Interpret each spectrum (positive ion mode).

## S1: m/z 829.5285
	89.0602 : 100 "C4H9O2+"
	732.5457 : 59
	133.0859 : 58 "C6H13O3+"
	733.5490 : 29 "C40H77O11+ loss of C2HNaO3"
	177.1120 : 19 "C8H17O4+"
	715.5194 : 19 "C36H75O13+ loss of C6H3NaO"
	85.1017 : 15 "C6H13+"
	117.0912 : 10 "C6H13O2+"
	87.0445 : 10 "C4H7O2+"
	716.5222 : 10
	184.0731 : 9
	257.2471 : 7 "C16H33O2+"
	301.2731 : 5 "C18H37O3+"
	97.1015 : 5 "C7H13+"
	90.0635 : 4
	734.5499 : 4
	221.1375 : 4
	131.0702 : 4
	95.0858 : 3
	134.0892 : 3
	83.0861 : 3
	125.0961 : 3
	111.1170 : 3
	447.3461 : 3
	107.0858 : 3
	161.1174 : 3
	175.0967 : 3
	169.1950 : 3
Result: Ion C42H78NaO14+, likely [M+Na]+ of C42H78O14; structure open. This ion alone may not settle the call. Estimated probability 0.78. RT 5.5 min.

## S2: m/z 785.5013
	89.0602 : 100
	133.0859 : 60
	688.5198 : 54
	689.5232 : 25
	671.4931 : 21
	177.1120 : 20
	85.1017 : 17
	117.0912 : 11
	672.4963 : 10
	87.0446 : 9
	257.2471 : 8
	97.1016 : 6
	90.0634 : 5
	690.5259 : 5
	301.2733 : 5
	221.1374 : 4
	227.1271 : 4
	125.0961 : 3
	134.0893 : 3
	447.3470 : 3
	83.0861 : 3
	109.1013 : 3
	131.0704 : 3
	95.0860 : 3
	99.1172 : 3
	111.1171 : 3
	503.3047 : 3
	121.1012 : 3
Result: Small ions: 133.0859 C6H13O3+, 117.0912 C6H13O2+, 97.1016 C7H13+, 89.0602 C4H9O2+, 87.0446 C4H7O2+, 85.1017 C6H13+. Commonly read as 133.0859 (polyethylene glycol unit), 89.0602 (polyethylene glycol unit), though other structures fit. RT 5.5 min.

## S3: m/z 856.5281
	89.0602 : 100 "C4H9O2+"
	133.0859 : 52 "C6H13O3+"
	177.1120 : 19 "C8H17O4+"
	776.5719 : 18
	85.1017 : 16 "C6H13+"
	117.0912 : 12 "C6H13O2+"
	87.0445 : 12 "C4H7O2+"
	257.2471 : 9 "C16H33O2+"
	777.5753 : 9
	759.5455 : 9 "C38H79O14+ loss of H3NO3S"
	760.5655 : 8
	97.1015 : 5 "C7H13+"
	301.2733 : 5 "C18H37O3+"
	221.1376 : 5 "C10H21O5+"
	90.0634 : 4
	131.0702 : 4
	227.1273 : 4
	134.0892 : 3
	111.1170 : 3
	161.1172 : 3
	175.0968 : 3
	99.1172 : 3
	447.3458 : 3
	125.0961 : 3
	95.0859 : 3
	83.0861 : 2
	107.0859 : 2
	81.0703 : 2
Result: Tentatively CCCCCCCCCCCCOCCOCCOCCOCCOCCOCCOCCOCCOCCOCCOCCOCCOCCOS(=O)(=O)O or a related isomer (C38H78O17S, [M+NH4]+). Estimated probability 0.52. RT 5.5 min.
Possible structures for C38H78O17S [M+NH4]+ (probability): 52% CCCCCCCCCCCCOCCOCCOCCOCCOCCOCCOCCOCCOCCOCCOCCOCCOCCOS(=O)(=O)O; 48% other

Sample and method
Listed for the study as a whole: Homo sapiens, environmental samples
MS platform: Orbitrap (Q-Exactive)
Study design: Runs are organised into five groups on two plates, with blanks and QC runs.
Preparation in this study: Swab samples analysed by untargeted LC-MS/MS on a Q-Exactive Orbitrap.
Sample: material: swab
Accession: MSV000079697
